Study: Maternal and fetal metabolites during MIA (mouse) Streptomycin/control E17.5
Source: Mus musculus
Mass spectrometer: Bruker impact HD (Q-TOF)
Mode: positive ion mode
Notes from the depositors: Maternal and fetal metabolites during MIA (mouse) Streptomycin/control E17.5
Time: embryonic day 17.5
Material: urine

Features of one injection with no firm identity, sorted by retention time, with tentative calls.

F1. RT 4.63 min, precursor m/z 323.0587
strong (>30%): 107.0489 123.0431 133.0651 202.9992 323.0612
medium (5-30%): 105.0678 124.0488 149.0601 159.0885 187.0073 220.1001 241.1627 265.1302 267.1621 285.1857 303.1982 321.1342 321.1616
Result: Ion C15H15O6S+, likely [M+H]+ of C15H14O6S; structure open. (p = 0.82).
Candidates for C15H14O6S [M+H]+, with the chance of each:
O=S(=O)(O)Oc1ccc(C2COc3cc(O)ccc3C2)cc1: 0.29
other: 0.71
Annotated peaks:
323.0612 C15H15O6S+ (precursor)
187.0073 C7H7O4S+
149.0601 C9H9O2+
133.0651 C9H9O+
123.0431 C7H7O2+
107.0489 C7H7O+

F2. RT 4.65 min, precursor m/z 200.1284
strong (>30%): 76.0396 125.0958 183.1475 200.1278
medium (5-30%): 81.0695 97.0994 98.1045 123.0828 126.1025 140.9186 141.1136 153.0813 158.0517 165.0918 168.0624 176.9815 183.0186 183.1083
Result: Ion C10H18NO3+, likely [M+H]+ of C10H17NO3; structure open.

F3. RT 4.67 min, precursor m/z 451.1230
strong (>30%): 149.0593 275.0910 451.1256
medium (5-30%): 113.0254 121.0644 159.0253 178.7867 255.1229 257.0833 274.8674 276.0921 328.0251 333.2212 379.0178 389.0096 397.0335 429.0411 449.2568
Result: Best ion formula, uncertain: C21H23O11+. (p = 0.63).
Annotated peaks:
451.1256 C21H23O11+ (precursor)
275.0910 C15H15O5+
257.0833 C15H13O4+
255.1229 C13H19O5+
149.0593 C9H9O2+
121.0644 C8H9O+

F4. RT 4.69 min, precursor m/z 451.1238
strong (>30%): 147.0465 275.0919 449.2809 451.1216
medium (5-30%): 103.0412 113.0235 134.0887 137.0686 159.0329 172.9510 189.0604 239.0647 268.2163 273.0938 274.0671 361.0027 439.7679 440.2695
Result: Composition C21H23O11+; not identified further. A better scan would help confirm this.

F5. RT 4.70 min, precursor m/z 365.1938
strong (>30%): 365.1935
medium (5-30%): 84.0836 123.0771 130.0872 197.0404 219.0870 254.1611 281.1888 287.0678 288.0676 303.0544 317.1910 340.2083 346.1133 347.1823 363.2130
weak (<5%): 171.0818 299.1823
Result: Best ion formula, uncertain: C18H30NaO6+. This spectrum alone may not be enough to confirm it.

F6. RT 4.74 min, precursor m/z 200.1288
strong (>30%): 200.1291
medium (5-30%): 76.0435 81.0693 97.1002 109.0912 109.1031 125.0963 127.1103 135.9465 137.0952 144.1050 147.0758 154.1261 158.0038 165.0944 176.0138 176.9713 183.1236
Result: Best ion formula, uncertain: C10H18NO3+.

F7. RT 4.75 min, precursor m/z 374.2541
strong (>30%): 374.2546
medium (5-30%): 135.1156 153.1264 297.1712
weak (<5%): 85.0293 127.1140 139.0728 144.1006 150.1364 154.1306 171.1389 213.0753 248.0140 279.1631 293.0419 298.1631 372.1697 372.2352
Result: Small ions: 85.0293 C4H5O2+.

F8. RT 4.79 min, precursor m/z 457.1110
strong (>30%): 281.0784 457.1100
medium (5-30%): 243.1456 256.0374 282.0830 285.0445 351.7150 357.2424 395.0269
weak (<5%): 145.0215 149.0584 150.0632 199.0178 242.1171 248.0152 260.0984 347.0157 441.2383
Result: Best ion formula, uncertain: C21H22NaO10+. A better scan would help confirm this.

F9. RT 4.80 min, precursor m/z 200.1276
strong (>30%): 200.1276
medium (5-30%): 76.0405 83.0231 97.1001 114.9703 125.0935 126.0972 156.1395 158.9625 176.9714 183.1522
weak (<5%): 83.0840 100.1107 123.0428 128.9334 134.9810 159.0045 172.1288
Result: Best ion formula, uncertain: C10H18NO3+.

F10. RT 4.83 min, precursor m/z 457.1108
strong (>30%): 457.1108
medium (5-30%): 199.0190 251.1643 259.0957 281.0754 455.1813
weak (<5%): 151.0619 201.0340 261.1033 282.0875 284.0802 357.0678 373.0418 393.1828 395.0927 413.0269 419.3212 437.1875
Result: Best ion formula, uncertain: C21H22NaO10+.

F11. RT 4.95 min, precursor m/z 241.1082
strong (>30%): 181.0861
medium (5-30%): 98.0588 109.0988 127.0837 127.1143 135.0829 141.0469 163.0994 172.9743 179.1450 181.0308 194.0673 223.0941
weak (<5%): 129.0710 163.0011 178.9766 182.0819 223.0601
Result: Best ion formula, uncertain: C12H17O5+. (p = 0.59).
Candidates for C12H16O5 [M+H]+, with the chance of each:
CMPF, CCCc1oc(CCC(=O)O)c(C(=O)O)c1C: 0.43
other: 0.57
Annotated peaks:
181.0861 C10H13O3+ (loss of C2H4O2)
129.0710 C10H9+

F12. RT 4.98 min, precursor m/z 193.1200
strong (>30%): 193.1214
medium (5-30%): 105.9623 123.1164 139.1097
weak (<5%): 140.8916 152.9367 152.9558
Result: Ion C10H18NaO2+, likely [M+Na]+ of C10H18O2; structure open.

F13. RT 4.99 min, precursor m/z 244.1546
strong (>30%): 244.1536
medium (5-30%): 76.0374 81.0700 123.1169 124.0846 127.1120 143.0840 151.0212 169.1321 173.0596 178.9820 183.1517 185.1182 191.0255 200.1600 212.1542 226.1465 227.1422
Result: Best ion formula, uncertain: C12H22NO4+.

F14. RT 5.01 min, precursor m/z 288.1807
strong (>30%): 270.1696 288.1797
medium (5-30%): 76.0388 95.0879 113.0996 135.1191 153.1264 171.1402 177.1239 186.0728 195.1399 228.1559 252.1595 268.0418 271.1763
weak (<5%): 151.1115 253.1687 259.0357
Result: Best ion formula, uncertain: C14H26NO5+. (p = 0.81).
Annotated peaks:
288.1797 C14H26NO5+ (precursor)
270.1696 C14H24NO4+ (loss of H2O)
252.1595 C14H22NO3+ (loss of 2 H2O)
195.1399 C12H19O2+ (loss of C2H7NO3)
153.1264 C10H17O+
151.1115 C10H15O+
76.0388 C2H6NO2+

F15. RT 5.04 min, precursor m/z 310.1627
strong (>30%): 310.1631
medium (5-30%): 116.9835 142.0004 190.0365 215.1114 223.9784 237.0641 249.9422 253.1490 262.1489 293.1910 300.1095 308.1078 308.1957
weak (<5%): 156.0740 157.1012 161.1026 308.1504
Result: Best ion formula, uncertain: C14H25NNaO5+. Another ion of the same compound would help confirm this.

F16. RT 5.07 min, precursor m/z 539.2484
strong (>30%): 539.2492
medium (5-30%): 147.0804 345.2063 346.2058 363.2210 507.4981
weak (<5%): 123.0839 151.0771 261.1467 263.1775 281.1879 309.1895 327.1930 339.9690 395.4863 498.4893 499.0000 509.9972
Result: Best ion formula, uncertain: C27H39O11+. A better scan would help confirm this.

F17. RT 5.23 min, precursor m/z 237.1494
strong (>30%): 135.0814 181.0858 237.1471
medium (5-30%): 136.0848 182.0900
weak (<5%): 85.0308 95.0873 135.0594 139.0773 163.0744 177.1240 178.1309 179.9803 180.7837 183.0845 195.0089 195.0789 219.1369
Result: Mass differences fit C4H8 to 181.0858. Formula candidates: C14H21O3+ (43% of fragment height). Under C14H21O3+: peaks explained: 181.0858 C10H13O3+, 135.0814 C9H11O+.

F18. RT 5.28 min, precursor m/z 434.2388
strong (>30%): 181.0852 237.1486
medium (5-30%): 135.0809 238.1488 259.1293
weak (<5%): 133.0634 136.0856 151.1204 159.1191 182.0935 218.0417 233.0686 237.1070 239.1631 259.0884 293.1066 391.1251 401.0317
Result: Best ion formula, uncertain: C20H36NO9+. (p = 0.74).
Annotated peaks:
237.1486 C14H21O3+
181.0852 C10H13O3+
135.0809 C9H11O+

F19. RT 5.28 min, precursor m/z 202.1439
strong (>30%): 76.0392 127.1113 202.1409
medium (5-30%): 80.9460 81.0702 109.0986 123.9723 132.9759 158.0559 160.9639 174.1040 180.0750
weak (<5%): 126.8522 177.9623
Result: Mass differences fit C2H5NO2 to 127.1113. Formula candidates: C10H20NO3+ (45% of fragment height). The first would be C10H19NO3 as [M+H]+. Under C10H20NO3+: main product ions: 127.1113 C8H15O+, 81.0702 C6H9+, 76.0392 C2H6NO2+.

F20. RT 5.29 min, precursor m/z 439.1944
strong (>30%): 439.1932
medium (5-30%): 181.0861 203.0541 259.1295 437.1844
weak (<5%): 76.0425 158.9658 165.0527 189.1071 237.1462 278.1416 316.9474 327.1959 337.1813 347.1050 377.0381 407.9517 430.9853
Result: Best ion formula, uncertain: C20H32NaO9+. (p = 0.75).
Annotated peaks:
439.1932 C20H32NaO9+ (precursor)
327.1959 C19H28NaO3+
259.1295 C14H20NaO3+
237.1462 C12H22NaO3+
181.0861 C10H13O3+
165.0527 C7H10NaO3+

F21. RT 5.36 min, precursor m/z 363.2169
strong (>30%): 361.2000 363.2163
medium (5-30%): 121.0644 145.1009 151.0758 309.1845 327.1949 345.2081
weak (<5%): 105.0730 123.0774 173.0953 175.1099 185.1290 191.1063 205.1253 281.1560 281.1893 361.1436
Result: Composition C21H31O5+; not identified further. Class: Steroids and steroid derivatives. (p = 1.00).
Annotated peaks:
363.2163 C21H31O5+ (precursor)
345.2081 C21H29O4+ (loss of H2O)
327.1949 C21H27O3+ (loss of 2 H2O)
309.1845 C21H25O2+ (loss of 3 H2O)
281.1893 C20H25O+ (loss of CH6O4)
281.1560 C19H21O2+ (loss of C2H10O3)
191.1063 C12H15O2+
173.0953 C12H13O+
151.0758 C9H11O2+
145.1009 C11H13+
121.0644 C8H9O+

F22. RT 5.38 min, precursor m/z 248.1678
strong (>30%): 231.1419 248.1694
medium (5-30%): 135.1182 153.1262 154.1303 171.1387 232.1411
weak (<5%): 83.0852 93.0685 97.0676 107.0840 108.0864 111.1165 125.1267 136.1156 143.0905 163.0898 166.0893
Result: Best ion formula, uncertain: C12H26NO2S+. (p = 0.80).
Annotated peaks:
248.1694 C12H26NO2S+ (precursor)
231.1419 C12H23O2S+ (loss of NH3)
171.1387 C10H19O2+ (loss of C2H7NS)
135.1182 C10H15+

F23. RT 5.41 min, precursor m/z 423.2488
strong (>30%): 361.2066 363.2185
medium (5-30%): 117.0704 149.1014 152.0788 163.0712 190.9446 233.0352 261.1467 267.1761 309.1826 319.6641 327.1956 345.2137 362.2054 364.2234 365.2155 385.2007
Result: Small ions: 117.0704 C9H9+.

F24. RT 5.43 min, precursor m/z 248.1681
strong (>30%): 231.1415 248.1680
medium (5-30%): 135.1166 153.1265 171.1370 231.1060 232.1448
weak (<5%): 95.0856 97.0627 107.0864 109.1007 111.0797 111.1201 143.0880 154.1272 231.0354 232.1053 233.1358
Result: Best ion formula, uncertain: C12H26NO2S+. (p = 0.80).
Annotated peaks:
248.1680 C12H26NO2S+ (precursor)
231.1415 C12H23O2S+ (loss of NH3)
171.1370 C10H19O2+ (loss of C2H7NS)
153.1265 C10H17O+ (loss of C2H9NOS)
135.1166 C10H15+

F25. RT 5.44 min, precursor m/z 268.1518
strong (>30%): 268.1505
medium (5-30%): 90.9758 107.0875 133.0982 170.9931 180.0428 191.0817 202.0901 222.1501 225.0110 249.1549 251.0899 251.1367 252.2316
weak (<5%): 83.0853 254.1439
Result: Composition C12H23NNaO4+; not identified further. Another ion of the same compound would help confirm this.
